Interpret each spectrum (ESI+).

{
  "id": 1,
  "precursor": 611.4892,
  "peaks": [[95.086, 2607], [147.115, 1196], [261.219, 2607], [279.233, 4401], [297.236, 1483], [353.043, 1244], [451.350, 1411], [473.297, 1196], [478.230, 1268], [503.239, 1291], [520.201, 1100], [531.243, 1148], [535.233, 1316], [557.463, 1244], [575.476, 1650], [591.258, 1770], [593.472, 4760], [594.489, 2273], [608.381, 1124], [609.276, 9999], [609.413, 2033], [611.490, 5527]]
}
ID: Ion formula probably C36H67O7+. This scan alone may not settle the call. Retention time: 10.1 min.

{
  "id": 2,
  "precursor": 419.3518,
  "peaks": [[82.074, 1634], [107.068, 1712], [123.043, 6186, "C7H7O2+"], [137.060, 1712, "C8H9O2+"], [151.073, 1245, "C9H11O2+"], [155.009, 1362], [163.077, 2568], [171.137, 8910, "C10H19O2+"], [172.141, 2101], [177.090, 1478, "C11H13O2+"], [183.045, 1750], [229.197, 1089], [244.097, 1167], [261.185, 1245, "C17H25O2+"], [321.132, 1089], [375.785, 1206], [384.289, 1750], [401.268, 1517], [401.342, 9999, "C27H45O2+ (loss of H2O)"], [402.349, 1517], [417.244, 1245], [417.329, 1712]]
}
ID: Ion formula probably C27H47O3+. Confidence 0.60. Retention time: 10.1 min.

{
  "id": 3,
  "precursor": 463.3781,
  "peaks": [[97.100, 350], [111.114, 341], [123.042, 367], [149.095, 562, "C10H13O+"], [163.112, 959, "C11H15O+"], [165.089, 4860, "C10H13O2+"], [171.134, 428], [179.106, 432, "C11H15O2+"], [189.127, 532, "C13H17O+"], [201.125, 384], [202.123, 367], [205.119, 1210], [231.139, 415, "C15H19O2+"], [289.213, 419, "C19H29O2+"], [407.238, 428], [427.357, 9999, "C29H47O2+ (loss of 2 H2O)"], [428.360, 2700], [429.370, 341], [445.366, 1128, "C29H49O3+ (loss of H2O)"], [446.366, 527], [461.311, 415], [461.336, 436]]
}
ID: Tentatively Cc1c(C)c2c(c(C)c1O)CCC(C)(CCCC(C)CCCC(C)(O)CCCC(C)(C)O)O2 or a related isomer (C29H50O4, [M+H]+). Class: Prenol lipids. Confidence 0.51. Retention time: 10.1 min.
Ranked candidates for C29H50O4 [M+H]+: Cc1c(C)c2c(c(C)c1O)CCC(C)(CCCC(C)CCCC(C)(O)CCCC(C)(C)O)O2 (37%); CC1=C(C)C(=O)C(CCC(C)(O)CCCC(C)CCCC(C)CCCC(C)(C)O)=C(C)C1=O (10%); Cc1c(C)c2c(c(C)c1O)CCC(C)(CCCC(C)CC(O)CC(C)CCCC(C)(C)O)O2 (9%); Cc1c(C)c2c(c(C)c1O)CC(O)C(C)(CCCC(C)CCCC(C)CCCC(C)CO)O2 (in silico) (4%); not listed (40%)

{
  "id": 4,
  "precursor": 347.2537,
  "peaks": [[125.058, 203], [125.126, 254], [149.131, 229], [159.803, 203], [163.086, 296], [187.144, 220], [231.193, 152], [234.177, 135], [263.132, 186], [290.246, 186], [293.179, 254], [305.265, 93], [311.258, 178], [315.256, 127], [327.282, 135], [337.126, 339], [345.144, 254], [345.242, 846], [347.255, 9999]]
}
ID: Ion formula probably C20H36NaO3+. This scan alone may not settle the call. Retention time: 10.1 min.

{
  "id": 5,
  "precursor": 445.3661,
  "peaks": [[81.072, 865], [83.085, 1031, "C6H11+"], [98.985, 1878], [127.017, 1418], [143.053, 884], [149.095, 847, "C10H13O+"], [155.009, 3388], [165.090, 5229, "C10H13O2+"], [166.092, 1546], [182.078, 1124], [183.042, 4401], [189.090, 1013, "C12H13O2+"], [191.104, 884], [201.048, 1307], [231.140, 847], [345.195, 902], [399.275, 1124], [409.340, 994], [425.354, 1031], [427.357, 9999, "C29H47O2+ (loss of H2O)"], [428.363, 1271], [443.349, 1437]]
}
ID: C29H49O3+; most likely C29H48O3 as [M+H]+. No structure assigned. Class: Prenol lipids. Confidence 0.73. Retention time: 10.1 min.

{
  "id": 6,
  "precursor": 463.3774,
  "peaks": [[83.087, 347], [123.116, 256], [137.101, 234], [149.095, 565, "C10H13O+"], [165.090, 4450, "C10H13O2+"], [166.095, 516], [177.089, 301], [189.088, 411], [189.126, 260], [190.095, 267], [191.104, 448], [201.124, 403], [205.124, 768], [219.136, 271], [233.155, 343], [345.280, 286], [359.288, 218], [427.356, 9999, "C29H47O2+ (loss of 2 H2O)"], [428.363, 2027], [429.366, 471], [445.368, 1255, "C29H49O3+ (loss of H2O)"], [461.325, 501]]
}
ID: Tentatively Cc1c(C)c2c(c(C)c1O)CCC(C)(CCCC(C)CCCC(C)(O)CCCC(C)(C)O)O2 or a related isomer (C29H50O4, [M+H]+). Class: Prenol lipids. Confidence 0.51. Retention time: 10.2 min.
Ranked candidates for C29H50O4 [M+H]+: Cc1c(C)c2c(c(C)c1O)CCC(C)(CCCC(C)CCCC(C)(O)CCCC(C)(C)O)O2 (37%); CC1=C(C)C(=O)C(CCC(C)(O)CCCC(C)CCCC(C)CCCC(C)(C)O)=C(C)C1=O (10%); Cc1c(C)c2c(c(C)c1O)CCC(C)(CCCC(C)CC(O)CC(C)CCCC(C)(C)O)O2 (9%); Cc1c(C)c2c(c(C)c1O)CC(O)C(C)(CCCC(C)CCCC(C)CCCC(C)CO)O2 (in silico) (4%); not listed (40%)

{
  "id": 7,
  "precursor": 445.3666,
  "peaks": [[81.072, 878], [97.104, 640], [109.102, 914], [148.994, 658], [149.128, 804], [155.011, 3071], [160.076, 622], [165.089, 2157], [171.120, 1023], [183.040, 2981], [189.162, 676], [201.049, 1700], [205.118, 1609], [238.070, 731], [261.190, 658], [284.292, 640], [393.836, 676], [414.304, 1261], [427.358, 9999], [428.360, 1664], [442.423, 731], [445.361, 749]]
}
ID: Ion formula probably C29H49O3+. Retention time: 10.2 min.

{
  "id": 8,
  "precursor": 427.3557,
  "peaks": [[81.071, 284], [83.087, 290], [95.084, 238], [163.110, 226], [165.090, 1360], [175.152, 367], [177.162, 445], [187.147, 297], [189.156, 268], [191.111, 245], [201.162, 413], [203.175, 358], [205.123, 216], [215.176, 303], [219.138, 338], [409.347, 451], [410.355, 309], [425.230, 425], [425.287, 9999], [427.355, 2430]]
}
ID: Ion formula probably C29H47O2+. Some main peaks are unassigned, so the spectrum may be mixed. Retention time: 10.2 min.

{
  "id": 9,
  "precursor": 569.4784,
  "peaks": [[81.071, 957, "C6H9+"], [83.086, 1208, "C6H11+"], [97.101, 1346, "C7H13+"], [111.115, 1313, "C8H15+"], [121.101, 1023, "C9H13+"], [133.101, 1016, "C10H13+"], [135.114, 1188], [137.096, 970, "C9H13O+"], [179.145, 1069], [217.194, 2138, "C16H25+"], [235.203, 3603, "C16H27O+"], [236.208, 1188], [253.214, 8783, "C16H29O2+"], [254.217, 1722], [263.232, 1393], [271.226, 9999, "C16H31O3+"], [272.229, 1432], [281.246, 8461, "C18H33O2+"], [282.245, 904], [299.254, 5756, "C18H35O3+"], [300.258, 924], [569.475, 2040, "C34H65O6+ (precursor)"]]
}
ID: Ion formula probably C34H65O6+. Confidence 0.69. Retention time: 10.2 min.

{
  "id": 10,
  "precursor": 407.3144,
  "peaks": [[81.070, 961, "C6H9+"], [95.086, 904, "C7H11+"], [105.068, 1822, "C8H9+"], [122.096, 1593], [123.043, 4921, "C7H7O2+"], [124.050, 688], [131.088, 846], [133.102, 975, "C10H13+"], [135.115, 889, "C10H15+"], [137.059, 588, "C8H9O2+"], [149.132, 617, "C11H17+"], [161.130, 889], [167.059, 603], [171.136, 717], [199.157, 789], [285.202, 703], [285.223, 646], [337.217, 990], [361.271, 8964, "C23H37O3+ (loss of C2H6O)"], [362.274, 2095], [389.330, 918], [407.314, 9999, "C25H43O4+ (precursor)"]]
}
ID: Ion formula probably C25H43O4+. Confidence 0.77. Retention time: 10.2 min.
Ranked candidates for C25H42O4 [M+H]+: ethyl 2-hydroxy-4-methoxy-6-pentadecylbenzoate, CCCCCCCCCCCCCCCc1cc(OC)cc(O)c1C(=O)OCC (9%); COC(=O)CCC(C)C1CCC2C3C(O)CC4CC(O)CCC4(C)C3CCC12C (5%); CC(CCC(=O)O)C1CCC2C1(C)CCC1C3(C)CCC(O)CC3CC(O)C12C (3%); not listed (83%)

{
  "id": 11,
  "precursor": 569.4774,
  "peaks": [[83.087, 1319], [97.101, 2477, "C7H13+"], [111.116, 926, "C8H15+"], [121.101, 1496, "C9H13+"], [125.132, 918, "C9H17+"], [133.102, 1489, "C10H13+"], [135.117, 879, "C10H15+"], [147.115, 1173, "C11H15+"], [175.147, 895, "C13H19+"], [217.194, 3271, "C16H25+"], [235.205, 3818, "C16H27O+"], [245.224, 1844, "C18H29+"], [253.214, 9013, "C16H29O2+"], [254.215, 1566], [255.221, 995], [263.236, 2438, "C18H31O+"], [271.225, 7831, "C16H31O3+"], [281.246, 9999, "C18H33O2+"], [282.249, 1952], [299.258, 6157, "C18H35O3+"], [300.260, 1380], [569.478, 2037, "C34H65O6+ (precursor)"]]
}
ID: Ion formula probably C34H65O6+. Confidence 0.69. Retention time: 10.2 min.

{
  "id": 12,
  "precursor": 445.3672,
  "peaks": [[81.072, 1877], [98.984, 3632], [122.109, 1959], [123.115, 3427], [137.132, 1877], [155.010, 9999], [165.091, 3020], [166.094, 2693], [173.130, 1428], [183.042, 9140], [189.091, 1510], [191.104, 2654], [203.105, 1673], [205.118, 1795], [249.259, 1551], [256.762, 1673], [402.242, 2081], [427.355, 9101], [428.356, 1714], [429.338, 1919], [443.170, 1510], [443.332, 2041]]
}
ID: Composition C29H49O3+; not identified further. This scan alone may not settle the call. Retention time: 10.2 min.

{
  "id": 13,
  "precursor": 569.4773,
  "peaks": [[97.102, 1579, "C7H13+"], [111.117, 1329, "C8H15+"], [125.131, 1102, "C9H17+"], [133.100, 940, "C10H13+"], [135.117, 1161, "C10H15+"], [151.147, 999, "C11H19+"], [153.128, 742, "C10H17O+"], [165.126, 801, "C11H17O+"], [179.140, 904], [207.174, 757, "C14H23O+"], [217.193, 1844, "C16H25+"], [235.202, 3137], [236.209, 897], [253.214, 9999, "C16H29O2+"], [254.217, 1822], [263.234, 2446, "C18H31O+"], [271.225, 7948, "C16H31O3+"], [281.244, 9125, "C18H33O2+"], [282.250, 1300], [299.257, 3864, "C18H35O3+"], [300.262, 1183], [569.478, 2512, "C34H65O6+ (precursor)"]]
}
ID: Ion formula probably C34H65O6+. Confidence 0.69. Retention time: 10.2 min.

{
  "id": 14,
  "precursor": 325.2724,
  "peaks": [[81.071, 2614, "C6H9+"], [82.074, 1435], [83.086, 1846, "C6H11+"], [85.102, 1333, "C6H13+"], [109.100, 1487, "C8H13+"], [113.093, 1333], [123.114, 1384], [135.116, 1282, "C10H15+"], [137.135, 1282], [139.112, 3383, "C9H15O+"], [149.127, 1282], [229.074, 1487], [233.226, 2461, "C17H29+ (loss of C3H8O3)"], [245.230, 1589], [261.213, 1589], [267.205, 1333], [279.229, 9999, "C18H31O2+ (loss of C2H6O)"], [279.269, 2102, "C19H35O+ (loss of CH2O2)"], [279.773, 2307], [280.237, 4357], [311.289, 2512], [325.273, 6049, "C20H37O3+ (precursor)"]]
}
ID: Ion formula probably C20H37O3+. Confidence 0.89. Retention time: 10.2 min.

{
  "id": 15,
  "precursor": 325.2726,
  "peaks": [[81.068, 923, "C6H9+"], [95.086, 1938, "C7H11+"], [96.085, 1138], [98.104, 800], [111.118, 831], [121.102, 1354], [123.079, 923, "C8H11O+"], [123.117, 1446, "C9H15+"], [139.111, 1323, "C9H15O+"], [179.177, 738], [181.121, 923, "C11H17O2+"], [182.094, 1046], [217.140, 892], [237.077, 892], [256.099, 831], [278.199, 1293], [279.232, 9999, "C18H31O2+ (loss of C2H6O)"], [281.229, 892], [310.314, 1323], [313.706, 892], [320.713, 1323], [325.275, 3999, "C20H37O3+ (precursor)"]]
}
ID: Ion formula probably C20H37O3+. Confidence 0.82. Retention time: 10.2 min.

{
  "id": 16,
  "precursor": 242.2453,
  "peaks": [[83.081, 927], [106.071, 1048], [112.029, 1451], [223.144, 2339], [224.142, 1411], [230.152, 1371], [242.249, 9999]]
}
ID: Ion formula probably C15H32NO+. This scan alone may not settle the call. Retention time: 10.2 min.

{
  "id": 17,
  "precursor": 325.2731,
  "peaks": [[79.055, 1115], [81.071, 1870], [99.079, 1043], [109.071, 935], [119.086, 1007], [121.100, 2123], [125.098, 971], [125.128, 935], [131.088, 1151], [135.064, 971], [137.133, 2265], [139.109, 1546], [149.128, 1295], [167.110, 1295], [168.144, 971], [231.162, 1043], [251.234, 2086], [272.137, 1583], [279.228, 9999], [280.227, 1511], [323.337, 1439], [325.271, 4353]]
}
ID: Composition C20H37O3+; not identified further. This scan alone may not settle the call. Some main peaks are unassigned, so the spectrum may be mixed. Retention time: 10.3 min.

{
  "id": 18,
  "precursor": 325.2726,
  "peaks": [[81.071, 1797], [93.068, 839, "C7H9+"], [95.088, 839], [99.085, 1377], [121.103, 1616], [125.090, 839], [133.103, 1018], [135.122, 1138], [141.126, 1348, "C9H17O+"], [151.118, 1078], [153.126, 2246, "C10H17O+"], [166.127, 1647], [173.144, 778], [177.127, 1078, "C12H17O+"], [242.134, 988], [243.211, 898, "C18H27+ (loss of C2H10O3)"], [251.237, 748, "C17H31O+ (loss of C3H6O2)"], [279.229, 9999, "C18H31O2+ (loss of C2H6O)"], [280.237, 1647], [281.233, 958], [286.306, 1348], [325.271, 3144, "C20H37O3+ (precursor)"]]
}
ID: Ion formula probably C20H37O3+. Confidence 0.71. Retention time: 10.3 min.

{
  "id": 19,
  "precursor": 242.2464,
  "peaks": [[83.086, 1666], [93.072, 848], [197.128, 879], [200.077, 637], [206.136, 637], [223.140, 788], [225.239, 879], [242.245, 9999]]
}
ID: Ion formula probably C15H32NO+. This scan alone may not settle the call. Retention time: 10.3 min.

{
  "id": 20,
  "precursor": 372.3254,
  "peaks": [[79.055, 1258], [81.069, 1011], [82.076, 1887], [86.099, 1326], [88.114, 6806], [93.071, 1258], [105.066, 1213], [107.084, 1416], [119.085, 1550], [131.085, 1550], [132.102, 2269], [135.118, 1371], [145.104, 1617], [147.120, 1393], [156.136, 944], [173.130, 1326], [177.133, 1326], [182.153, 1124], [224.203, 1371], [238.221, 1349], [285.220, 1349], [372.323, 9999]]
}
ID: Ion formula probably C25H42NO+. Retention time: 10.3 min.

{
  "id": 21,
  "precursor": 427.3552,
  "peaks": [[119.085, 1177, "C9H11+"], [123.116, 2047, "C9H15+"], [133.099, 1717, "C10H13+"], [135.115, 1459, "C10H15+"], [147.117, 1647, "C11H15+"], [159.117, 1059, "C12H15+"], [163.110, 1153], [163.148, 2400, "C12H19+"], [165.090, 7763, "C10H13O2+"], [175.146, 1294, "C13H19+"], [177.164, 1341, "C13H21+"], [189.162, 3811, "C14H21+"], [219.137, 1506, "C14H19O2+"], [229.186, 1459], [259.172, 1317], [259.243, 1129, "C19H31+"], [313.259, 1224], [399.318, 1741], [409.340, 2306], [425.290, 4377], [425.335, 1082], [427.351, 9999, "C29H47O2+ (precursor)"]]
}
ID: Ion formula probably C29H47O2+. Confidence 0.88. Retention time: 10.3 min.

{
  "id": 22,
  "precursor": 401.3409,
  "peaks": [[83.088, 466], [109.100, 338], [120.081, 670], [125.131, 549, "C9H17+"], [137.059, 9999, "C8H9O2+"], [138.061, 1097], [147.119, 274], [151.076, 421, "C9H11O2+"], [163.074, 325], [166.085, 453], [172.144, 319], [177.090, 3266, "C11H13O2+"], [178.093, 389], [191.104, 1193], [192.106, 453], [205.123, 294], [219.136, 689, "C14H19O2+"], [376.652, 377], [399.240, 313], [399.284, 319], [399.359, 274], [401.340, 1352, "C27H45O2+ (precursor)"]]
}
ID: Composition C27H45O2+; not identified further. This scan alone may not settle the call. Confidence 0.96. Retention time: 10.3 min.

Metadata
Source: Mus musculus
MS platform: maXis
Study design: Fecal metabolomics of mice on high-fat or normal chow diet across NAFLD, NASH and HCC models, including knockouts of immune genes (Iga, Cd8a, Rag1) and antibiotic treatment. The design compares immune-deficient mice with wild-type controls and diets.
Extract: ethanol-water (9:1)
Material: feces
Strain: C57Bl/6
Antibiotics: none
Method: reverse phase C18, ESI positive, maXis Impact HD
Time: 2 months
Treatment: normal chow diet
Title: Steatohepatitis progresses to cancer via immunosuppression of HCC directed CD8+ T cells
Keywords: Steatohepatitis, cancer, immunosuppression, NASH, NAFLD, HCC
